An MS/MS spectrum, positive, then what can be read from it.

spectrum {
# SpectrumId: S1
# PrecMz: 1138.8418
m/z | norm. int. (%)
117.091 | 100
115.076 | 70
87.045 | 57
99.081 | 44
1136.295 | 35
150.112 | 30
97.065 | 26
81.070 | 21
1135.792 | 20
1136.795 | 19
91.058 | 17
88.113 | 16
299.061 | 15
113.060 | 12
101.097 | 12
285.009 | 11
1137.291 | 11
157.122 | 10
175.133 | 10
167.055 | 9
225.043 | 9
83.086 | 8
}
Tentative composition C57H120NO20+. This spectrum alone may not be enough to confirm it. (p = 0.59). RT = 87.1 min.
Assigned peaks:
285.009 = C7H9O12+
175.133 = C9H19O3+
167.055 = C5H11O6+
157.122 = C9H17O2+
150.112 = C6H16NO3+
117.091 = C6H13O2+
115.076 = C6H11O2+
113.060 = C6H9O2+
101.097 = C6H13O+
99.081 = C6H11O+
97.065 = C6H9O+
87.045 = C4H7O2+
83.086 = C6H11+
81.070 = C6H9+

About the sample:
Source: Theonella swinhoei
Acquired on: Q Exactive
Strain: yellow chemotype
Title: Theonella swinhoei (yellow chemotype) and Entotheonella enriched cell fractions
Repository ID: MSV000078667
